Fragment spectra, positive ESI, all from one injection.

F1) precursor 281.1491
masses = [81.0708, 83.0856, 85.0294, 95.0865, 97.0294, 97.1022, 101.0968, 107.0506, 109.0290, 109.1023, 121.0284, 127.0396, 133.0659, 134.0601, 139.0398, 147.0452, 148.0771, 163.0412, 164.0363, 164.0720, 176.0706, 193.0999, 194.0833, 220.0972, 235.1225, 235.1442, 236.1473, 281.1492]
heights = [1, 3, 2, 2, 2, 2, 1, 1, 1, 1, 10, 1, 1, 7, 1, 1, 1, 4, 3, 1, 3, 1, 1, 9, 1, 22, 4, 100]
ann = ["C6H9+", "C6H11+", "C4H5O2+", "C7H11+", "C5H5O2+", "C7H13+", "", "", "C6H5O2+", "", "C7H5O2+", "C6H7O3+", "", "C8H8NO+", "C7H7O3+", "", "", "", "", "", "C10H10NO2+", "", "", "C12H14NO3+ (loss of C2H7NO)", "", "C13H19N2O2+ (loss of CH2O2)", "", "precursor"]
Assignment: Tentative composition C14H21N2O4+. Likely class: Carboxylic acids and derivatives. A better scan would help confirm this. (p = 0.85). RT 0.8 min.
Possible structures for C14H20N2O4 [M+H]+ (probability): CCC(C)C(N=Cc1c(CO)cnc(C)c1O)C(=O)O 0.13; other 0.87

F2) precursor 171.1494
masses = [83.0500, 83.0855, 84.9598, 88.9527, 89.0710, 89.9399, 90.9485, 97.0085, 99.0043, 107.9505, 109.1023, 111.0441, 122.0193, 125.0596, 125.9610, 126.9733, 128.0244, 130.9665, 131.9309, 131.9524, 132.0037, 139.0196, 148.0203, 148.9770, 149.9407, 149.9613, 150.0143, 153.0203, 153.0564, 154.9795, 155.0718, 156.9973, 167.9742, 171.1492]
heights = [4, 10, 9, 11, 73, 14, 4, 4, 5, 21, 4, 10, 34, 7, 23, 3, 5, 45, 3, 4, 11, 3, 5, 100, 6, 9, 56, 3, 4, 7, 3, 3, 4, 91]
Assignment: Tentative composition C9H19N2O+. A better scan would help confirm this. Some main peaks are unassigned, so the spectrum may be mixed. RT 0.8 min.

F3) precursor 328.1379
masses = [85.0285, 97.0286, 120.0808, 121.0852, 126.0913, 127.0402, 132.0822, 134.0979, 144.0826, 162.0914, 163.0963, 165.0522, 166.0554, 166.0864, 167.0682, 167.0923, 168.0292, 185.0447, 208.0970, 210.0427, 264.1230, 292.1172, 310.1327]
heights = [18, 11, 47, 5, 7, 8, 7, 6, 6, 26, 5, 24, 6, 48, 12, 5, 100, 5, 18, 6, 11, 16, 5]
ann = ["C4H5O2+", "C5H5O2+", "C8H10N+", "", "C7H12NO+", "", "", "", "", "C10H12NO+", "", "", "", "C9H12NO2+", "", "", "C7H6NO4+", "C8H9O5+", "C11H14NO3+", "", "C14H18NO4+ (loss of CH2O2 + H2O)", "C15H18NO5+ (loss of 2 H2O)", ""]
Assignment: Ion C15H22NO7+, likely [M+H]+ of C15H21NO7; structure open. (p = 0.86). RT 0.8 min.

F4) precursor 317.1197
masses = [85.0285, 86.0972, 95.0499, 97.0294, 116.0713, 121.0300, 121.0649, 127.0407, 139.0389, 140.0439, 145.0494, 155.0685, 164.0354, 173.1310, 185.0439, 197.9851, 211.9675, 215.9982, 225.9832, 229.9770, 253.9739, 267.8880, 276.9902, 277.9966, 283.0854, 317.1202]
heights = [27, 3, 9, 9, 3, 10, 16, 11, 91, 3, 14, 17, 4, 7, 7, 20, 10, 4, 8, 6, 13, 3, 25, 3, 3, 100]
ann = ["C4H5O2+", "", "C6H7O+", "C5H5O2+", "", "", "C8H9O+", "", "C7H7O3+", "", "C6H9O4+", "C6H12NaO3+", "", "", "", "", "", "", "", "", "", "", "", "", "", "precursor"]
Assignment: Tentative composition C12H22NaO8+. The call may need more than this one scan. (p = 0.54). RT 0.9 min.

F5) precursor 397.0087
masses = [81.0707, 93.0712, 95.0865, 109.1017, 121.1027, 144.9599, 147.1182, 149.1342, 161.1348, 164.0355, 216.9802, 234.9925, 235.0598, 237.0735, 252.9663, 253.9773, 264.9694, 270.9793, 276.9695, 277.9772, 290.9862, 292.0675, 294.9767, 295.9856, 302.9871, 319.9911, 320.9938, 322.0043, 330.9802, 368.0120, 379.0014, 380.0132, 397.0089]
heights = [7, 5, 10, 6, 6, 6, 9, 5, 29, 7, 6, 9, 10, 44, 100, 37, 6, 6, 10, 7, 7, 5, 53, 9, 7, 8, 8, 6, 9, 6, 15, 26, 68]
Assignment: Low-mass fragments fit 109.1017 C8H13+, 81.0707 C6H9+. Formula: undetermined. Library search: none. RT 0.9 min.

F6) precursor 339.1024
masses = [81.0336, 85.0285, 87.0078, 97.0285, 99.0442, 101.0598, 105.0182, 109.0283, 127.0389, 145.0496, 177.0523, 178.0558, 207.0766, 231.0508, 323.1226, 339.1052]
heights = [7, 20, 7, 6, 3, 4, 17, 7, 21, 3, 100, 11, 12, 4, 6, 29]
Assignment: Low-mass fragments fit 127.0389 C6H7O3+, 109.0283 C6H5O2+, 105.0182 C3H5O4+, 97.0285 C5H5O2+, 87.0078 C3H3O3+, 85.0285 C4H5O2+, 81.0336 C5H5O+. Formula: undetermined. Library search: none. RT 0.9 min.

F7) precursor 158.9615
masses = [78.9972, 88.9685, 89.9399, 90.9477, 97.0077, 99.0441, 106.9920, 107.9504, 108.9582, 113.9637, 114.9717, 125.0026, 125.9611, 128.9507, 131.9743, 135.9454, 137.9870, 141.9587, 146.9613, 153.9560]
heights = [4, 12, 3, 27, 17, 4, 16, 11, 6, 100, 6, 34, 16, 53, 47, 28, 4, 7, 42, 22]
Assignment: Reads as inorganic or metal-containing ion. (p = 0.80). RT 0.9 min.

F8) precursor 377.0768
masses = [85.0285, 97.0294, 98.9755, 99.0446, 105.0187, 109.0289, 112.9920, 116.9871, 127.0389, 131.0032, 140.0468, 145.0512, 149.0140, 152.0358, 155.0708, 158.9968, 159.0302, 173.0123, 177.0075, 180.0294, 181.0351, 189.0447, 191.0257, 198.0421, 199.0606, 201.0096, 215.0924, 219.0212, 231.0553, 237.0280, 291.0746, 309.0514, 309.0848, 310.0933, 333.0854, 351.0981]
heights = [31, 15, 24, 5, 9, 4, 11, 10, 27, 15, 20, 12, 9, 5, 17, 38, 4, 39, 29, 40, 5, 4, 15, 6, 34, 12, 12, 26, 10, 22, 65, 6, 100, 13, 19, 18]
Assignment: Low-mass fragments fit 155.0708 C8H11O3+, 105.0187 C3H5O4+, 85.0285 C4H5O2+. Formula: undetermined. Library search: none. RT 0.9 min.

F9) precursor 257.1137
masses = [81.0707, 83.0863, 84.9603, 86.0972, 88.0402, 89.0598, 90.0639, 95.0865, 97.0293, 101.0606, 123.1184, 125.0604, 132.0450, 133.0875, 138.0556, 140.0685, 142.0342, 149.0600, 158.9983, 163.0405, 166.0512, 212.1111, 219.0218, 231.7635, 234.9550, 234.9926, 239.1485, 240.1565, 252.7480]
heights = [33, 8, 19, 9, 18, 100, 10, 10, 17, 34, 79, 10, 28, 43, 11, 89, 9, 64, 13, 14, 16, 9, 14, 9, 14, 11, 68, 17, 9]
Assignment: Tentative composition C11H17N2O5+. A better scan would help confirm this. RT 0.9 min.

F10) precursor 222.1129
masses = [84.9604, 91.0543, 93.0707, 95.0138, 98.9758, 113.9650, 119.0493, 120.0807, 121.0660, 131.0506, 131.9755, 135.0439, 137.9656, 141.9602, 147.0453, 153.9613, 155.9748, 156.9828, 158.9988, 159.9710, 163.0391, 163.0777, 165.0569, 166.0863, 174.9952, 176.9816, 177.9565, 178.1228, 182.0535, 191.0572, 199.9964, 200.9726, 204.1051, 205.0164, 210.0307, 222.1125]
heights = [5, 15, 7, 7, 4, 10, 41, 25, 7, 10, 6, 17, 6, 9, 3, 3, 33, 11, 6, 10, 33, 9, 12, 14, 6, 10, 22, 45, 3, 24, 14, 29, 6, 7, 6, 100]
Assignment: Ion formula C12H16NO3+; adduct and structure open. RT 0.9 min.

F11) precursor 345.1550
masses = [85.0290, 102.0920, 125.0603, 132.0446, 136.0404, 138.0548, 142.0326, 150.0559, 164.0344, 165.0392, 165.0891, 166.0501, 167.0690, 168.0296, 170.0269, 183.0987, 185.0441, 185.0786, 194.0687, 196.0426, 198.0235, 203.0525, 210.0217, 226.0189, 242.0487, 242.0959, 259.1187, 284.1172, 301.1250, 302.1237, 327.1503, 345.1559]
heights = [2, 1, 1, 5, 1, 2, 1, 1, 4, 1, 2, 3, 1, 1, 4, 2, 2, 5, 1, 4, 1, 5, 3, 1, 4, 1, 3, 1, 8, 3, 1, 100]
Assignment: Low-mass fragments fit 125.0603 C7H9O2+, 102.0920 C5H12NO+, 85.0290 C4H5O2+. Formula: undetermined. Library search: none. RT 1.0 min.

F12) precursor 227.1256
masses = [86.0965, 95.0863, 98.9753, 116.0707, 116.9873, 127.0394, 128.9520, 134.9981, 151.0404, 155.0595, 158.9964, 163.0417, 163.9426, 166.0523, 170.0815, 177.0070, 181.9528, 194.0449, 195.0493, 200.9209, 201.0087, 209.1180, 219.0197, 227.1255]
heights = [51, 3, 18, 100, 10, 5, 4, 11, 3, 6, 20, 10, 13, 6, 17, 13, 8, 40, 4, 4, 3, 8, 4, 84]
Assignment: Low-mass fragments fit 170.0815 C8H12NO3+, 86.0965 C5H12N+. Often a marker: 86.0965 (leucine or isoleucine immonium); isomers are possible. Formula: undetermined. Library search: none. RT 1.0 min.

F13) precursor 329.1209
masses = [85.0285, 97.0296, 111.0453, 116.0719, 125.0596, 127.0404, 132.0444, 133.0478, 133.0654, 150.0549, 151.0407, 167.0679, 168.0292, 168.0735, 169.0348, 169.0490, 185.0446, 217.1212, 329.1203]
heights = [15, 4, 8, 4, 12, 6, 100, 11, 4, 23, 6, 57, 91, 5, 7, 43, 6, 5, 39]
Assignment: Ion formula C13H22NaO8+; adduct and structure open. A better scan would help confirm this. Some main peaks are unassigned, so the spectrum may be mixed. RT 1.0 min.

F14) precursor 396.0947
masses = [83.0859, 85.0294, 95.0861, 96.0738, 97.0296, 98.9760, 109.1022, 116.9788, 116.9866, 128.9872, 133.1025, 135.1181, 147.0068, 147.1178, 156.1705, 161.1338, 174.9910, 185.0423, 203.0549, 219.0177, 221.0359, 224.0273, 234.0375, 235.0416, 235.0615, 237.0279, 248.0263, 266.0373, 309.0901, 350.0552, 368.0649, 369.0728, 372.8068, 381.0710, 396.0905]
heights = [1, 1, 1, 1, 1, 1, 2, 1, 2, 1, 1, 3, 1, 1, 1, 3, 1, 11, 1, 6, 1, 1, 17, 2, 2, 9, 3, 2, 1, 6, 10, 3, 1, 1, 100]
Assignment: Low-mass fragments fit 95.0861 C7H11+. Formula: undetermined. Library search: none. RT 1.0 min.

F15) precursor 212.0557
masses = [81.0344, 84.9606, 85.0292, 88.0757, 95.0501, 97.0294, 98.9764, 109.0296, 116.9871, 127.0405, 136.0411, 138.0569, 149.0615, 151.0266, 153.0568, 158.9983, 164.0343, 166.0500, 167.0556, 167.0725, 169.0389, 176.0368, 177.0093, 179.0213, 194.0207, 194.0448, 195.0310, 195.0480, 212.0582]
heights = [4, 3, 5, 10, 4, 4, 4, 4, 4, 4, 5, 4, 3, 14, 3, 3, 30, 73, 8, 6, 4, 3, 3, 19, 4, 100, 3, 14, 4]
ann = ["C5H5O+", "", "C4H5O2+", "", "", "C5H5O2+", "", "", "", "", "", "", "", "C7H5NO3+•", "", "", "C8H6NO3+ (loss of CH4O2)", "C8H8NO3+ (loss of CH2O2)", "", "", "", "", "", "C8H5NO4+•", "", "C9H8NO4+ (loss of H2O)", "", "", ""]
Assignment: [M+H]+ of C9H9NO5, probably DIMBOA, COc1ccc2c(c1)OC(O)C(=O)N2O. Likely class: Benzoxazines. (p = 0.78). RT 1.0 min.
Possible structures for C9H9NO5 [M+H]+ (probability): DIMBOA, COc1ccc2c(c1)OC(O)C(=O)N2O 0.78; other 0.22

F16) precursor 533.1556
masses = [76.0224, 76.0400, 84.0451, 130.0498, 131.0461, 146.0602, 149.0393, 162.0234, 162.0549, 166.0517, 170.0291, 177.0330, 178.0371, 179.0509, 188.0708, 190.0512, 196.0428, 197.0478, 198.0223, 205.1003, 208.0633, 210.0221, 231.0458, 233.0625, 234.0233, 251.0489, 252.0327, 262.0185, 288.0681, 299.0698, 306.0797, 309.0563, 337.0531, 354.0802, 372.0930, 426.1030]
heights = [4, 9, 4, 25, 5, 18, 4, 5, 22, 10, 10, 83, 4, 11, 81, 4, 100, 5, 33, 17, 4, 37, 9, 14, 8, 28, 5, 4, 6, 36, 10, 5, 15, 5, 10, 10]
ann = ["C2H6NS+", "C2H6NO2+", "C4H6NO+", "C5H8NO3+", "C4H7N2O3+", "C9H8NO+", "", "", "C9H8NO2+", "", "C3H8NO7+", "", "", "C8H9N3S+•", "C11H10NO2+", "", "C9H10NO2S+", "", "C8H8NO3S+", "", "C7H14NO4S+", "C9H8NO3S+", "C4H11N2O9+", "", "", "", "C11H10NO4S+", "C8H8NO9+", "", "C12H15N2O5S+", "C15H16NO4S+", "C9H13N2O10+", "", "", "C15H18NO10+", "C18H20NO11+"]
Assignment: Ion C20H29N4O11S+, likely [M+H]+ of C20H28N4O11S; structure open. A better scan would help confirm this. (p = 0.75). RT 1.0 min.

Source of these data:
Organism or sample type: Zea mays with Bacillus subtilis
Instrument: Q-Exactive
Preparation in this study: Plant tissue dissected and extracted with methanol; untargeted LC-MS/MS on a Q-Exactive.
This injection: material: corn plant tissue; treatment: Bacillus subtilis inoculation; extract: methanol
Dataset: Corn-Bacillus Interaction V
Repository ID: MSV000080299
